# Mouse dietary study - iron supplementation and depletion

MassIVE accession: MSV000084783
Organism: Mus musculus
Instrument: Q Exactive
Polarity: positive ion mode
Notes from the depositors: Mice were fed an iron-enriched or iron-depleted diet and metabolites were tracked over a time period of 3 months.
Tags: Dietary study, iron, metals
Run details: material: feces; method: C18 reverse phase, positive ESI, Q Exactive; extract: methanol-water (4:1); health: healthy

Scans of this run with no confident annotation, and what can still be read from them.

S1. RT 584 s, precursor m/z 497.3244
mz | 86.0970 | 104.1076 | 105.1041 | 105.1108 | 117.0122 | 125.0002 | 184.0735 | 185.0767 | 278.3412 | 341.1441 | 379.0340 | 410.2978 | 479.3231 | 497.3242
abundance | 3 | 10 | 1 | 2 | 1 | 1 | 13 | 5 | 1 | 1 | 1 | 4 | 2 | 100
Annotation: By mass alone: 104.1076 C5H14NO+, 86.0970 C5H12N+.

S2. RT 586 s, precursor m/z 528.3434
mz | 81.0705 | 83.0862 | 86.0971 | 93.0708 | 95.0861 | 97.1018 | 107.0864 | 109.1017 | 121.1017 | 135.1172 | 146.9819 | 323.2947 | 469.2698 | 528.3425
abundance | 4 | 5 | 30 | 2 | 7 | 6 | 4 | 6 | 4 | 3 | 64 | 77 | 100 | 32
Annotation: Ion formula probably C26H52NNaO6P+.
Peaks: 81.0705: C6H9+; 83.0862: C6H11+; 86.0971: C5H12N+; 95.0861: C7H11+; 97.1018: C7H13+; 107.0864: C8H11+; 109.1017: C8H13+; 146.9819: C2H5NaO4P+; 323.2947: C21H39O2+; 469.2698: C23H43NaO6P+ (C3H9N lost); 528.3425: precursor
Ranked candidates for C26H52NO6P [M+Na]+: CCCCCCCCCCCCCC1(C(=O)OCC)CCCC1OP(=O)([O-])OCC[N+](C)(C)C 0.18; CCCCCCCCC=CCCCCCCCC1OCC(COP(=O)([O-])OCC[N+](C)(C)C)O1 0.03; CCCCC=CCCCCC=CCCCCCOCC(COP(=O)([O-])OCC[N+](C)(C)C)OC 0.03; none of these 0.76

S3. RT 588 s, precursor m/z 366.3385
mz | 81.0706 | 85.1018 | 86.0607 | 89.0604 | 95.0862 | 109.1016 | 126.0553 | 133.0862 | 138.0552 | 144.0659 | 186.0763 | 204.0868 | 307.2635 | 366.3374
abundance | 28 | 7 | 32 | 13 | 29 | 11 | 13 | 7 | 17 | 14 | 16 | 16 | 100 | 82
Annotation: By mass alone: 144.0659 C6H10NO3+, 133.0862 C6H13O3+, 126.0553 C6H8NO2+, 109.1016 C8H13+, 95.0862 C7H11+, 89.0604 C4H9O2+, 86.0607 C4H8NO+, 85.1018 C6H13+, 81.0706 C6H9+. Tentative formulas, best first: C23H44NO2+, score 0.44.

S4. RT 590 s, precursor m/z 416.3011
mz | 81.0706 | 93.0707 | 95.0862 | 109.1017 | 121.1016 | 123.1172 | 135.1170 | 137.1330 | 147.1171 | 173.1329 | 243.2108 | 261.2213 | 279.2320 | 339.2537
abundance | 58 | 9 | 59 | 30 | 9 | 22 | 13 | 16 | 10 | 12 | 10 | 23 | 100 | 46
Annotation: Tentative formulas, best first: C22H42NO6+, score 0.74. Assuming C22H42NO6+: main product ions: 339.2537 C20H35O4+, 279.2320 C18H31O2+, 173.1329 C13H17+, 147.1171 C11H15+, 137.1330 C10H17+, 135.1170 C10H15+, 123.1172 C9H15+, 121.1016 C9H13+, 109.1017 C8H13+, 95.0862 C7H11+, 93.0707 C7H9+, 81.0706 C6H9+.

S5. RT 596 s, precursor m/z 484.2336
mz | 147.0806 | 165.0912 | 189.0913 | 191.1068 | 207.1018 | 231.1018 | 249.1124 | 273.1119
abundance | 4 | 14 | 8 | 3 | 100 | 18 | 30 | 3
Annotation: Tentative formulas, best first: C27H34NO7+, score 0.90. Assuming C27H34NO7+: peaks explained: 249.1124 C14H17O4+, 231.1018 C14H15O3+, 207.1018 C12H15O3+, 189.0913 C12H13O2+, 165.0912 C10H13O2+.

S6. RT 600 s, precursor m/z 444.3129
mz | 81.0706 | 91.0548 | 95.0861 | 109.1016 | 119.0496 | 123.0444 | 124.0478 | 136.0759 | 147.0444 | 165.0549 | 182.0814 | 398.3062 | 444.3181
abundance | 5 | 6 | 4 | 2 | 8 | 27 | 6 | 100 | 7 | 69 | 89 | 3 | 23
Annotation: Tentatively the lipid FA 18:2 amide of tyrosine (C27H41NO4, [M+H]+).
Peaks: 81.0706: C6H9+; 91.0548: C7H7+; 95.0861: C7H11+; 119.0496: C8H7O+; 123.0444: C7H7O2+; 136.0759: C8H10NO+; 147.0444: C9H7O2+; 165.0549: C9H9O3+; 182.0814: C9H12NO3+

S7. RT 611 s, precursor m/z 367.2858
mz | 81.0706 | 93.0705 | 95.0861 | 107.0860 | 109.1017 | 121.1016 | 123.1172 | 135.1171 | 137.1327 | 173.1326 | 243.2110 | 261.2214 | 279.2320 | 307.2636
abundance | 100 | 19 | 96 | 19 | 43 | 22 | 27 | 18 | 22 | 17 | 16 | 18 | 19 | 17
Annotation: Likely formula C22H38O4 ([M+H]+, ion C22H39O4+).
Peaks: 81.0706: C6H9+; 93.0705: C7H9+; 95.0861: C7H11+; 107.0860: C8H11+; 109.1017: C8H13+; 121.1016: C9H13+; 123.1172: C9H15+; 135.1171: C10H15+; 137.1327: C10H17+; 173.1326: C13H17+ (C9H22O4 lost); 261.2214: C18H29O+ (C4H10O3 lost); 279.2320: C18H31O2+ (C4H8O2 lost); 307.2636: C20H35O2+ (C2H4O2 lost)

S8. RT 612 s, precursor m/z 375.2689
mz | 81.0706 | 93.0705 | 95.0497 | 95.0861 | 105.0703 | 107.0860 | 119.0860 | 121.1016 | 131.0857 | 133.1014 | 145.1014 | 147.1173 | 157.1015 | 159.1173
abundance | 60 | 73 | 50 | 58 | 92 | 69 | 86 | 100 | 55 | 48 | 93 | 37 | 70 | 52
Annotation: Ion formula probably C27H35O+.
Peaks: 81.0706: C6H9+; 93.0705: C7H9+; 95.0497: C6H7O+; 95.0861: C7H11+; 105.0703: C8H9+; 107.0860: C8H11+; 119.0860: C9H11+; 121.1016: C9H13+; 131.0857: C10H11+; 133.1014: C10H13+; 145.1014: C11H13+; 147.1173: C11H15+; 157.1015: C12H13+; 159.1173: C12H15+
Ranked candidates: 3-hydroxy-10'-apo-alpha-carotenal, CC(C=CC=O)=CC=CC=C(C)C=CC=C(C)C=CC1C(C)=CC(O)CC1(C)C as [M+H-H2O]+ 0.13; CC(C=CC=O)=CC=CC=C(C)C=CC=C(C)C=CC1C(C)=CC=CC1(C)C as [M+H]+ (in silico) 0.09; none of these 0.78

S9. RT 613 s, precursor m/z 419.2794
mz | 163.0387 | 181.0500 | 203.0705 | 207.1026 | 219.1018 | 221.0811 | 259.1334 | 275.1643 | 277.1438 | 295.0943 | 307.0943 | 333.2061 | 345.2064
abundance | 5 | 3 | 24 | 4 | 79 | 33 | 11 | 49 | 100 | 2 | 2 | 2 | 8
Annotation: Likely formula C25H38O5 ([M+H]+, ion C25H39O5+).
Peaks: 163.0387: C9H7O3+; 203.0705: C12H11O3+; 219.1018: C13H15O3+; 221.0811: C12H13O4+ (C13H26O lost); 259.1334: C16H19O3+ (C9H20O2 lost); 275.1643: C17H23O3+ (C8H16O2 lost); 277.1438: C16H21O4+ (C9H18O lost); 345.2064: C21H29O4+ (C4H10O lost)

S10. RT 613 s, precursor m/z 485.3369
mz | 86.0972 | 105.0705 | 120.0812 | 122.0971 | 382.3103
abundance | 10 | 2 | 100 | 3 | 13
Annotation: Likely formula C29H44N2O4 ([M+H]+, ion C29H45N2O4+). Class: Carboxylic acids and derivatives.
Peaks: 86.0972: C5H12N+; 120.0812: C8H10N+; 382.3103: C26H40NO+ (C3H5NO3 lost)
Ranked candidates for C29H44N2O4 [M+H]+: CCCCCC=CCC=CCCCCCCCC(=O)NCC(=O)NC(Cc1ccccc1)C(=O)O (in silico) 0.11; CCCCCC=CCC=CCCCCCCCC(=O)NC(Cc1ccccc1)C(=O)NCC(=O)O (in silico) 0.06; none of these 0.83

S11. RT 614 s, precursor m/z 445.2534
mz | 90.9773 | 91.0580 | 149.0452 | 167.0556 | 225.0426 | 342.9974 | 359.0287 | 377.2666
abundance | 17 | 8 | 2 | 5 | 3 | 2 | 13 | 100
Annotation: Tentative formulas, best first: C21H37N2O8+, score 0.15.

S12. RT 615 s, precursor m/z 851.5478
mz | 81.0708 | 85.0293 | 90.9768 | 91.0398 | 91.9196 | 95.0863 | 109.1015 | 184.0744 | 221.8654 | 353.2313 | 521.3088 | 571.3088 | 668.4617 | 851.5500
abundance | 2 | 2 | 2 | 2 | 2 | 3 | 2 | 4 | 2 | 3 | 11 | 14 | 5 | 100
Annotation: By mass alone: 109.1015 C8H13+, 95.0863 C7H11+, 91.0398 C3H7O3+, 85.0293 C4H5O2+, 81.0708 C6H9+.

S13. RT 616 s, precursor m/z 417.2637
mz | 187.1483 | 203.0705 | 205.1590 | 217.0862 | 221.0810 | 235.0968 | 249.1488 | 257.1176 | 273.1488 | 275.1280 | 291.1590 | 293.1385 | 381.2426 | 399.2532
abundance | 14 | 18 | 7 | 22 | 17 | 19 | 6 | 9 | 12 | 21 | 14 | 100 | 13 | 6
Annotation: [M+H]+ of C25H36O5; best candidate, uncertain: Colupox a, CC(C)=CCC1(CC=C(C)C)C(=O)C(C(=O)C(C)C)=C2OC(C(C)(C)O)CC2=C1O.
Peaks: 187.1483: C14H19+; 203.0705: C12H11O3+; 205.1590: C14H21O+; 217.0862: C13H13O3+; 221.0810: C12H13O4+ (C13H24O lost); 235.0968: C13H15O4+ (C12H22O lost); 249.1488: C15H21O3+ (C10H16O2 lost); 257.1176: C16H17O3+ (C9H20O2 lost); 273.1488: C17H21O3+ (C8H16O2 lost); 275.1280: C16H19O4+ (C9H18O lost); 291.1590: C17H23O4+ (C8H14O lost); 293.1385: C16H21O5+ (C9H16 lost); 381.2426: C25H33O3+ (2 H2O lost); 399.2532: C25H35O4+ (H2O lost)
Ranked candidates for C25H36O5 [M+H]+: Colupox a, CC(C)=CCC1(CC=C(C)C)C(=O)C(C(=O)C(C)C)=C2OC(C(C)(C)O)CC2=C1O 0.51; CC(C)=CCC1=C2OC(C(C)(C)O)CC2(CC=C(C)C)C(=O)C(C(=O)C(C)C)=C1O 0.07; Colupox b, CC(C)=CCC12CC(C(C)C)OC1=C(CC1OC1(C)C)C(O)=C(C(=O)C(C)C)C2=O 0.03; none of these 0.39

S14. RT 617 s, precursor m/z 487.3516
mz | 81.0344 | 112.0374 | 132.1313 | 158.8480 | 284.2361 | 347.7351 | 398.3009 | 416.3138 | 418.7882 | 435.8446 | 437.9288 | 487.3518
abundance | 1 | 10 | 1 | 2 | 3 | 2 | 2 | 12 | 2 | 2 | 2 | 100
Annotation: Ion formula probably C27H48N2NaO4+.
Peaks: 81.0344: C5H5O+; 112.0374: C3H7NNaO2+; 284.2361: C18H31NNa+; 416.3138: C24H43NNaO3+ (C3H5NO lost); 487.3518: precursor
Ranked candidates for C27H48N2O4 [M+Na]+: CCCCCC=CCC=CCCCCCCCC(=O)NC(C(=O)NC(C)C(=O)O)C(C)CC (in silico) 0.13; none of these 0.87

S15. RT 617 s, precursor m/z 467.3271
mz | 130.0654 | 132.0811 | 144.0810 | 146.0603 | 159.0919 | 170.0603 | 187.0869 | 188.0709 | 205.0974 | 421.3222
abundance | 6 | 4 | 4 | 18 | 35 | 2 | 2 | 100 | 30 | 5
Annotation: Tentatively the lipid FA 18:2 amide of tryptophan (C29H42N2O3, [M+H]+).
Peaks: 130.0654: C9H8N+; 132.0811: C9H10N+; 146.0603: C9H8NO+; 159.0919: C10H11N2+; 188.0709: C11H10NO2+; 205.0974: C11H13N2O2+; 421.3222: C28H41N2O+ (CH2O2 lost)

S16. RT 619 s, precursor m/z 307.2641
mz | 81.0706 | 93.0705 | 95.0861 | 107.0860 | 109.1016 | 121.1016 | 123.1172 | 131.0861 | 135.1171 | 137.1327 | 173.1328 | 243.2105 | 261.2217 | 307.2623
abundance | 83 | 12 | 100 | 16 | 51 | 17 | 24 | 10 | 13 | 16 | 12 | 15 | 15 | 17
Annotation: Likely formula C20H34O2 ([M+H]+, ion C20H35O2+). Class: Fatty Acyls.
Peaks: 81.0706: C6H9+; 93.0705: C7H9+; 95.0861: C7H11+; 107.0860: C8H11+; 109.1016: C8H13+ (C12H22O2 lost); 121.1016: C9H13+ (C11H22O2 lost); 123.1172: C9H15+ (C11H20O2 lost); 131.0861: C10H11+ (C10H24O2 lost); 135.1171: C10H15+ (C10H20O2 lost); 137.1327: C10H17+ (C10H18O2 lost); 243.2105: C18H27+ (C2H8O2 lost); 261.2217: C18H29O+ (C2H6O lost); 307.2623: precursor

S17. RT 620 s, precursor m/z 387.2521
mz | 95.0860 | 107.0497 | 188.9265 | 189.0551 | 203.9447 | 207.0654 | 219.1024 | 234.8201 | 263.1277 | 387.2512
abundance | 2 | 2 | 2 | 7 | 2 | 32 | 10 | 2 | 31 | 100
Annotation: By mass alone: 107.0497 C7H7O+, 95.0860 C7H11+. Tentative formulas, best first: C24H35O4+, score 0.40.

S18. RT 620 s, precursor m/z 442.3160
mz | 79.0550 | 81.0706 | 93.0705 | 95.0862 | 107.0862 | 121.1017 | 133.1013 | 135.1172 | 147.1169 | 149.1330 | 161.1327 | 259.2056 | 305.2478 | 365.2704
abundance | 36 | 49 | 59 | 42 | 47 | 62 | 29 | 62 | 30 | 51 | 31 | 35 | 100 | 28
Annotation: Ion formula probably C24H44NO6+.
Peaks: 79.0550: C6H7+; 81.0706: C6H9+; 93.0705: C7H9+; 95.0862: C7H11+; 107.0862: C8H11+; 121.1017: C9H13+; 133.1013: C10H13+; 135.1172: C10H15+; 147.1169: C11H15+; 149.1330: C11H17+; 161.1327: C12H17+; 305.2478: C20H33O2+ (C4H11NO4 lost); 365.2704: C22H37O4+ (C2H7NO2 lost)

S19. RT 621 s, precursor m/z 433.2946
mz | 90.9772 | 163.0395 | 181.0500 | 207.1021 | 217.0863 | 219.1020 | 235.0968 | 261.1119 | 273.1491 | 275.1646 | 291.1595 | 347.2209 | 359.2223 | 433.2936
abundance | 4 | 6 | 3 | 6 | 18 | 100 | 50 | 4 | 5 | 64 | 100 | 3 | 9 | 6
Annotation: Ion formula probably C26H41O5+.
Peaks: 163.0395: C9H7O3+; 207.1021: C12H15O3+; 217.0863: C13H13O3+; 219.1020: C13H15O3+; 235.0968: C13H15O4+ (C13H26O lost); 261.1119: C15H17O4+ (C11H24O lost); 273.1491: C17H21O3+ (C9H20O2 lost); 275.1646: C17H23O3+ (C9H18O2 lost); 291.1595: C17H23O4+ (C9H18O lost); 359.2223: C22H31O4+ (C4H10O lost); 433.2936: precursor

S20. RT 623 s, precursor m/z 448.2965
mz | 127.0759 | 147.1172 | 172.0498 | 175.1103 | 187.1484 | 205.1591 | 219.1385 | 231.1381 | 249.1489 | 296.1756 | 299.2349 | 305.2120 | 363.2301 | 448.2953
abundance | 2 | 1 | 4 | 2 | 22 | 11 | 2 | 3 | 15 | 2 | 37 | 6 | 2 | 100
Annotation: Ion formula probably C28H38N3O2+.
Peaks: 127.0759: C7H11O2+; 187.1484: C14H19+; 205.1591: C14H21O+; 219.1385: C14H19O2+; 231.1381: C15H19O2+; 249.1489: C13H19N3O2+•; 296.1756: C18H22N3O+ (C10H16O lost); 305.2120: C17H27N3O2+•; 448.2953: precursor
Ranked candidates for C28H39N3O3 [M+H-H2O]+: COc1ccc2nn(CC(=O)C3CCC4C5CCC6CC(C)(O)CCC6C5CCC34C)nc2c1 0.20; none of these 0.80

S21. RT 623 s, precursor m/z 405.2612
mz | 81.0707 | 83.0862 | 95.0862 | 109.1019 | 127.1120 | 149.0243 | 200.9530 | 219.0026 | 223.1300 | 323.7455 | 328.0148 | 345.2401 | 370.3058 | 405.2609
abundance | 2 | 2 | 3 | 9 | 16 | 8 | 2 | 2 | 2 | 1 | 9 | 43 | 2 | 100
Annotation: Ion formula probably C22H38NaO5+.
Peaks: 95.0862: C7H11+; 109.1019: C8H13+; 127.1120: C8H15O+; 149.0243: C8H5O3+; 345.2401: C20H34NaO3+ (C2H4O2 lost); 405.2609: precursor

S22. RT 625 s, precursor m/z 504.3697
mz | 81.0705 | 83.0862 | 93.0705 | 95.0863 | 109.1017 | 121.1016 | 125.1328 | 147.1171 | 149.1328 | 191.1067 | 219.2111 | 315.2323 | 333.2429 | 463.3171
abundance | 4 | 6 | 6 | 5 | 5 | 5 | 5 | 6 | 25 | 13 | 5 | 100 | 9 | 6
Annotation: Likely formula C30H46O5 ([M+NH4]+, ion C30H50NO5+).
Peaks: 81.0705: C6H9+; 83.0862: C6H11+; 93.0705: C7H9+; 95.0863: C7H11+; 109.1017: C8H13+; 121.1016: C9H13+; 125.1328: C9H17+; 147.1171: C11H15+; 149.1328: C11H17+; 191.1067: C12H15O2+; 219.2111: C16H27+; 315.2323: C21H31O2+ (C9H19NO3 lost); 333.2429: C21H33O3+ (C9H17NO2 lost)

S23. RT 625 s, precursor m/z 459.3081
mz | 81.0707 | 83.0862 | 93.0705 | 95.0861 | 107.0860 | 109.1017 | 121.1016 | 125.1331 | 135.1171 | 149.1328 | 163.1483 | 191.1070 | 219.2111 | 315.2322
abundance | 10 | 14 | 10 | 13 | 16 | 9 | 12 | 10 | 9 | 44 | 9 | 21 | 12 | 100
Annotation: [M+H]+ of C28H42O5; a weak lead is Chaxine B, CC(C)C(C)C=CC(C)C1CCC2C(=CC(=O)OC3(C)CCC(O)CC3=O)C(=O)CCC21C or something close to it. Class: Prenol lipids.
Peaks: 81.0707: C6H9+; 83.0862: C6H11+; 93.0705: C7H9+; 95.0861: C7H11+; 107.0860: C8H11+; 109.1017: C8H13+; 121.1016: C9H13+; 125.1331: C9H17+; 135.1171: C10H15+; 149.1328: C11H17+; 163.1483: C12H19+; 191.1070: C12H15O2+; 219.2111: C16H27+; 315.2322: C21H31O2+ (C7H12O3 lost)
Ranked candidates for C28H42O5 [M+H]+: Chaxine B, CC(C)C(C)C=CC(C)C1CCC2C(=CC(=O)OC3(C)CCC(O)CC3=O)C(=O)CCC21C 0.41; CC(C)C(C)C=CC(C)C1CCC2C(=CC(=O)OC3CCC(C)(O)C(=O)C3)C(=O)CCC21C 0.16; none of these 0.43

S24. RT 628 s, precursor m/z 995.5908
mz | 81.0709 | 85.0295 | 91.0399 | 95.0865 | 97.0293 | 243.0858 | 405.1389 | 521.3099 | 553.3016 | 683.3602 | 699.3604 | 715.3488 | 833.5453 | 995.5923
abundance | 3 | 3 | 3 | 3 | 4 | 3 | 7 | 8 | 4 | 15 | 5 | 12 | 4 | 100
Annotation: By mass alone: 97.0293 C5H5O2+, 95.0865 C7H11+, 91.0399 C3H7O3+, 81.0709 C6H9+.

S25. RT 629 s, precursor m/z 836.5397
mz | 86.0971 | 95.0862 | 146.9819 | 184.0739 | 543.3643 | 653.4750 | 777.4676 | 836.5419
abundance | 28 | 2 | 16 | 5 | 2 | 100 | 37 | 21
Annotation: Precursor loses C3H9N to 777.4676. By mass alone: 86.0971 C5H12N+. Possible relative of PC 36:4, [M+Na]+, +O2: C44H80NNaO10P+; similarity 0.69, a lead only.

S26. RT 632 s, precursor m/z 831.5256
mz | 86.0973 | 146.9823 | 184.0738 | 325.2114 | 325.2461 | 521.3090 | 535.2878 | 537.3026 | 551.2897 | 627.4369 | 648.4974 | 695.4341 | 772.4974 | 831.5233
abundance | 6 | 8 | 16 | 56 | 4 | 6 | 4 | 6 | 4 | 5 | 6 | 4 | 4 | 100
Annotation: By mass alone: 86.0973 C5H12N+.

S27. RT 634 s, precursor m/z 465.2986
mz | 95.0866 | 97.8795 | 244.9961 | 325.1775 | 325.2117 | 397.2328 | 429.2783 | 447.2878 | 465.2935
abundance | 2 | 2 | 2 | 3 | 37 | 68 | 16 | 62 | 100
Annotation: Precursor loses H2O to 447.2878, 2 H2O to 429.2783.

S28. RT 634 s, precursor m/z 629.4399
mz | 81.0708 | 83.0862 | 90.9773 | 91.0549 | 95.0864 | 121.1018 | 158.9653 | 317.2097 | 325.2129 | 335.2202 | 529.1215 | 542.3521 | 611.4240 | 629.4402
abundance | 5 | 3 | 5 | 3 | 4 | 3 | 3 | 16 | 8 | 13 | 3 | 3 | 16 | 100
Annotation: Ion formula probably C36H62NaO7+.
Peaks: 81.0708: C6H9+; 83.0862: C6H11+; 91.0549: C7H7+; 95.0864: C7H11+; 121.1018: C9H13+; 317.2097: C18H30NaO3+; 335.2202: C18H32NaO4+; 629.4402: precursor

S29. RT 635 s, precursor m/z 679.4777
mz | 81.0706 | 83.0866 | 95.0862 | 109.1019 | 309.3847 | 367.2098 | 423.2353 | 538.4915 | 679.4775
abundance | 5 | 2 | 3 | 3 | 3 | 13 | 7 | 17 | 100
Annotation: By mass alone: 109.1019 C8H13+, 95.0862 C7H11+, 81.0706 C6H9+.
